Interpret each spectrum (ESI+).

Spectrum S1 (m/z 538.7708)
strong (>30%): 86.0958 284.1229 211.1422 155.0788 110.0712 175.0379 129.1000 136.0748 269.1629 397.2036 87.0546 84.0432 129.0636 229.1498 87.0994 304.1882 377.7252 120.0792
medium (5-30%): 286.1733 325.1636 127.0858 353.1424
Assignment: Small ions: 87.0546 C3H7N2O+, 86.0958 C5H12N+. Often a marker: 86.0958 (leucine or isoleucine immonium); isomers are possible. Retention 2.6 min.

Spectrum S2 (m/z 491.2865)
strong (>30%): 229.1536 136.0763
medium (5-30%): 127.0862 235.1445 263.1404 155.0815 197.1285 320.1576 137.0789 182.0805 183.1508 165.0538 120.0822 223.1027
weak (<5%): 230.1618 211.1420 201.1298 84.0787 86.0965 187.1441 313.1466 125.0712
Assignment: C25H39N4O6+; most likely C25H38N4O6 as [M+H]+. No structure assigned. Retention 2.6 min.
Assigned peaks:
m/z 263.1404 C17H17N3+•
m/z 235.1445 C13H19N2O2+
m/z 229.1536 C11H21N2O3+
m/z 223.1027 C6H15N4O5+
m/z 197.1285 C10H17N2O2+
m/z 187.1441 C9H19N2O2+
m/z 182.0805 C9H12NO3+
m/z 165.0538 C9H9O3+
m/z 155.0815 C7H11N2O2+
m/z 136.0763 C8H10NO+
m/z 127.0862 C6H11N2O+
m/z 125.0712 C6H9N2O+
m/z 86.0965 C5H12N+
Chance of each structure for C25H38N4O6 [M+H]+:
23% tyrosyl-l-valyl-l-prolyl-l-leucine, CC(C)CC(NC(=O)C1CCCN1C(=O)C(NC(=O)C(N)Cc1ccc(O)cc1)C(C)C)C(=O)O
3% CCC(C)C(NC(=O)C1CCCN1C(=O)C(Cc1ccc(O)cc1)NC(=O)C(N)C(C)C)C(=O)O (in silico)
3% CCC(C)C(NC(=O)C1CCCN1C(=O)C(NC(=O)C(N)Cc1ccc(O)cc1)C(C)C)C(=O)O (in silico)
71% none of these

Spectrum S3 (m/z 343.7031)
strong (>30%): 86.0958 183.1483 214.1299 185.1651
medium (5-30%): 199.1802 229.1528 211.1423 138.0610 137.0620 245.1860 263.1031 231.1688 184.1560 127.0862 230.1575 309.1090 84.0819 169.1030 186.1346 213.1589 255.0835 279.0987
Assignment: Small ions: 86.0958 C5H12N+. Often a marker: 86.0958 (leucine or isoleucine immonium); isomers are possible. Retention 2.6 min.

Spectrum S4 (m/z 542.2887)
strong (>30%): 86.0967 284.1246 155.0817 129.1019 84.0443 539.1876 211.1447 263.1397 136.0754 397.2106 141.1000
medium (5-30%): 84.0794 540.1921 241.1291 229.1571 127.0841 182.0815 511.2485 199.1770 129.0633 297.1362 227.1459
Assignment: Small ions: 86.0967 C5H12N+, 84.0443 C4H6NO+. Often a marker: 86.0967 (leucine or isoleucine immonium), 84.0443 (glutamate or glutamine fragment); isomers are possible. Retention 2.6 min.

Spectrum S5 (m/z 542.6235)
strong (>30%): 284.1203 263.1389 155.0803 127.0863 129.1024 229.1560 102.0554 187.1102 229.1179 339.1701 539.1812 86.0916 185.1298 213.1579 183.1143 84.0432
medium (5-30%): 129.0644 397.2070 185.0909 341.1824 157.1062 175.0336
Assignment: Small ions: 129.1024 C6H13N2O+, 102.0554 C4H8NO2+. Retention 2.6 min.

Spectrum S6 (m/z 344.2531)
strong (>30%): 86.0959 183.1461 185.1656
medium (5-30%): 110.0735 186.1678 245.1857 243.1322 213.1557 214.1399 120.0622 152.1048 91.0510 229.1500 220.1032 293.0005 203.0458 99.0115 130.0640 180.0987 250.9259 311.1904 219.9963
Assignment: Tentative composition C17H34N3O4+. A better scan would help confirm this. Retention 2.6 min.
Assigned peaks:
m/z 245.1857 C12H25N2O3+ loss of C5H9NO
m/z 243.1322 C11H19N2O4+ loss of C6H15N
m/z 185.1656 C10H21N2O+ loss of C7H13NO3
m/z 180.0987 C5H14N3O4+ loss of C12H20
m/z 130.0640 C9H8N+
m/z 91.0510 C2H7N2O2+
m/z 86.0959 C5H12N+

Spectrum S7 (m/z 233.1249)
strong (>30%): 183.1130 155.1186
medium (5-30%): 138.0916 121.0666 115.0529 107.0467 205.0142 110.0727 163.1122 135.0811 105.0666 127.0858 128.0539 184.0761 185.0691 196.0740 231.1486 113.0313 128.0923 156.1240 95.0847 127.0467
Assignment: Small ions: 163.1122 C11H15O+, 155.1186 C8H15N2O+, 138.0916 C8H12NO+, 135.0811 C9H11O+, 95.0847 C7H11+. Retention 2.6 min.

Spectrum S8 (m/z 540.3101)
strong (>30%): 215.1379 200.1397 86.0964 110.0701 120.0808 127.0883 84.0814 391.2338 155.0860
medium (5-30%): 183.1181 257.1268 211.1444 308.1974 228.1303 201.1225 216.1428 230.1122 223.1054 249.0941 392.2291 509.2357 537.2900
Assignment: Small ions: 155.0860 C12H11+, 120.0808 C8H10N+, 86.0964 C5H12N+, 84.0814 C5H10N+. Often a marker: 120.0808 (phenylalanine immonium), 86.0964 (leucine or isoleucine immonium), 84.0814 (lysine or pipecolate immonium); isomers are possible. Retention 2.7 min.

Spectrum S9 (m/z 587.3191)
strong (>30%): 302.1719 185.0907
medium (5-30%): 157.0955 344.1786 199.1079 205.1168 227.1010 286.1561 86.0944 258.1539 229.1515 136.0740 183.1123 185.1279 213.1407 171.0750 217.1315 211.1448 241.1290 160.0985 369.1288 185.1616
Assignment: C29H43N6O7+; most likely C29H42N6O7 as [M+H]+. No structure assigned. Likely class: Polypeptides. A better scan would help confirm this. Retention 2.7 min.
Assigned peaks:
m/z 369.1288 C17H17N6O4+
m/z 211.1448 C11H19N2O2+
m/z 199.1079 C9H15N2O3+
m/z 185.1279 C9H17N2O2+
m/z 183.1123 C9H15N2O2+
m/z 171.0750 C5H9N5O2+•
m/z 160.0985 C10H12N2+•
m/z 136.0740 C6H8N4+•

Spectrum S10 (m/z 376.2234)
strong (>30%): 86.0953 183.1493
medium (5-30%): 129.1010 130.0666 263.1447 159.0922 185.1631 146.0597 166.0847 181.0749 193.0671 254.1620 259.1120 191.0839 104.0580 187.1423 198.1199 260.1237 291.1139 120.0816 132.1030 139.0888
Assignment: C20H30N3O4+; most likely C20H29N3O4 as [M+H]+. No structure assigned. Retention 2.7 min.

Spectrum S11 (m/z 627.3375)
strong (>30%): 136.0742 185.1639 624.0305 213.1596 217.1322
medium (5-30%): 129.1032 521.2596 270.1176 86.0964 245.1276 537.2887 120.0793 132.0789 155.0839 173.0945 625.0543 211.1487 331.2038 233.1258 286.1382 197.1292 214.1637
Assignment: Small ions: 86.0964 C5H12N+. Often a marker: 86.0964 (leucine or isoleucine immonium); isomers are possible. Retention 2.7 min.

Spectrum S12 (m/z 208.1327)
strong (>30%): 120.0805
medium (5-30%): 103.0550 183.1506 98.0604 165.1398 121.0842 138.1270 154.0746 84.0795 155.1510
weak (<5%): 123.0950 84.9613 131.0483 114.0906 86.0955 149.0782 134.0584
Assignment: Ion formula C12H18NO2+; adduct and structure open. Likely class: Carboxylic acids and derivatives. A better scan would help confirm this. Retention 2.7 min.
Assigned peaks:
m/z 138.1270 C9H16N+ loss of C3H2O2
m/z 131.0483 C9H7O+ loss of C3H11NO
m/z 120.0805 C8H10N+ loss of C4H8O2
m/z 103.0550 C8H7+ loss of C4H11NO2
m/z 98.0604 C5H8NO+ loss of C7H10O

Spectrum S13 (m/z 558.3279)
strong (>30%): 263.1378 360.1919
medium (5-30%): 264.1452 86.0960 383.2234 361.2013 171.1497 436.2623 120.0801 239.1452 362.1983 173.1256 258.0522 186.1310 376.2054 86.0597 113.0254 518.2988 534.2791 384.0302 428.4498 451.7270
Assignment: Tentative composition C29H44N5O6+. Retention 2.8 min.
Assigned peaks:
m/z 518.2988 C26H40N5O6+ loss of C3H4
m/z 361.2013 C21H29O5+ loss of C8H15N5O
m/z 360.1919 C19H26N3O4+ loss of C10H18N2O2
m/z 263.1378 C14H19N2O3+
m/z 171.1497 C9H19N2O+
m/z 120.0801 C8H10N+
m/z 86.0960 C5H12N+
m/z 86.0597 C4H8NO+

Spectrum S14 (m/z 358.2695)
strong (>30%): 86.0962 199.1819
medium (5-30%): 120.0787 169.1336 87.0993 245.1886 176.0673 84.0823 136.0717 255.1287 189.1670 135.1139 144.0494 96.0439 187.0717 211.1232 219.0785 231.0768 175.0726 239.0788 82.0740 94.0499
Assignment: Tentative composition C18H36N3O4+. A better scan would help confirm this. Retention 2.8 min.

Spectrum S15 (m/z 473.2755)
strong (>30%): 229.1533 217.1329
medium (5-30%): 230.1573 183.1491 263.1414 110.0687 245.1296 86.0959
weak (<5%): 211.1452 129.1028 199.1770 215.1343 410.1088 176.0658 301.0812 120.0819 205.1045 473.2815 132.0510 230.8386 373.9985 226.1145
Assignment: Tentative composition C25H37N4O5+. Retention 2.8 min.
Assigned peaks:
m/z 301.0812 C15H13N2O5+ loss of C10H24N2
m/z 245.1296 C14H17N2O2+
m/z 229.1533 C11H21N2O3+
m/z 217.1329 C13H17N2O+
m/z 183.1491 C10H19N2O+
m/z 176.0658 C5H10N3O4+
m/z 129.1028 C6H13N2O+
m/z 86.0959 C5H12N+

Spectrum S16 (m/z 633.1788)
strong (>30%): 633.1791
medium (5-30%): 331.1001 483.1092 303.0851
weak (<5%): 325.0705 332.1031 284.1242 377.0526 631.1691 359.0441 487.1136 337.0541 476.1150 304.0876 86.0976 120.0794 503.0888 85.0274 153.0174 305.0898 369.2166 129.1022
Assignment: Small ions: 129.1022 C6H13N2O+, 85.0274 C4H5O2+. Retention 2.9 min.

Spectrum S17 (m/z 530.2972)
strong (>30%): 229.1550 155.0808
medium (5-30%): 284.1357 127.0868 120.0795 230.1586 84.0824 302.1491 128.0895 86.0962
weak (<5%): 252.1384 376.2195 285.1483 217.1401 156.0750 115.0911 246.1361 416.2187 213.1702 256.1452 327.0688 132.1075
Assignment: Tentative composition C27H40N5O6+. Retention 2.9 min.
Assigned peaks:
m/z 376.2195 C15H30N5O6+ loss of C12H10
m/z 302.1491 C16H20N3O3+
m/z 285.1483 C18H21O3+
m/z 284.1357 C11H18N5O4+
m/z 252.1384 C17H18NO+
m/z 229.1550 C11H21N2O3+
m/z 155.0808 C7H11N2O2+
m/z 127.0868 C6H11N2O+
m/z 86.0962 C5H12N+
Chance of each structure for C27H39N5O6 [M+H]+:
6% CCC(C)C(NC(=O)C1CCCN1C(=O)C(Cc1ccccc1)NC(=O)C1CCCN1C(=O)CN)C(=O)O
5% CC=C(NC(=O)C(C)N)C(=O)NC(Cc1ccccc1)C(=O)N1CCCC1C(=O)NC(CC(C)C)C(=O)O (in silico)
89% none of these

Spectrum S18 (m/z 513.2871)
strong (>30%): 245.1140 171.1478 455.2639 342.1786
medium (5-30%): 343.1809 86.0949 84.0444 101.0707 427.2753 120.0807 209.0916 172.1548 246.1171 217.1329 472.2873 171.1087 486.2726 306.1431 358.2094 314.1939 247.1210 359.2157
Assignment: Small ions: 172.1548 C7H18N5+, 120.0807 C8H10N+, 101.0707 C4H9N2O+, 84.0444 C4H6NO+. Often a marker: 120.0807 (phenylalanine immonium), 84.0444 (glutamate or glutamine fragment); isomers are possible. Retention 2.9 min.

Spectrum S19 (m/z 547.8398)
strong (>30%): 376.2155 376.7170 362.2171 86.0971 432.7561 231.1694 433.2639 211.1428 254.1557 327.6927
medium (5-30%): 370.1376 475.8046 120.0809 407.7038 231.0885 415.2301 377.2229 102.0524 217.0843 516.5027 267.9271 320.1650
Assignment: Small ions: 120.0809 C8H10N+, 86.0971 C5H12N+. Often a marker: 120.0809 (phenylalanine immonium), 86.0971 (leucine or isoleucine immonium); isomers are possible. Retention 3.0 min.

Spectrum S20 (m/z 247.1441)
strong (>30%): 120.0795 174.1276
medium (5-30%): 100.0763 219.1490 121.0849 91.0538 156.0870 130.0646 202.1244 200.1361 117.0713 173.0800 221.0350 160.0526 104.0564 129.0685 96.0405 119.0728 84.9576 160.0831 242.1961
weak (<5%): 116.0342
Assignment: Ion formula C14H19N2O2+; adduct and structure open. Retention 3.0 min.

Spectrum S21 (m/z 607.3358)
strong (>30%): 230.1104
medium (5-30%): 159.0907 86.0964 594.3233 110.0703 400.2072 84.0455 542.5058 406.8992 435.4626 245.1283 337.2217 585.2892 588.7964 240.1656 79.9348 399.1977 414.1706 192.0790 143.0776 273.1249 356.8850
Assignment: Small ions: 159.0907 C10H11N2+, 110.0703 C5H8N3+, 86.0964 C5H12N+. Often a marker: 159.0907 (tryptophan immonium); isomers are possible. Retention 3.1 min.

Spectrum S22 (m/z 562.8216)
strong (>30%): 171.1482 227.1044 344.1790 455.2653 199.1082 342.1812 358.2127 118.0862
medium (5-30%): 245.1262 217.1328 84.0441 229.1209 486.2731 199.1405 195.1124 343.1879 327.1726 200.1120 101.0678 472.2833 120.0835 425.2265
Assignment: Small ions: 118.0862 C5H12NO2+, 84.0441 C4H6NO+. Often a marker: 84.0441 (glutamate or glutamine fragment); isomers are possible. Retention 3.1 min.

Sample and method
Species: Cutibacterium acnes
Acquired on: maXis
Study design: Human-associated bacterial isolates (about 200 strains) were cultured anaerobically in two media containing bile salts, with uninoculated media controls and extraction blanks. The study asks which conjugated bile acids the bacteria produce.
Extract: methanol
Strain: Propionibacterium acnes HL030PA1
Medium: fecal culture medium with bile salts
Method: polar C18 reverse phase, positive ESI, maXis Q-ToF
Material: bacterial culture
Time: 72 h anaerobic incubation
Title: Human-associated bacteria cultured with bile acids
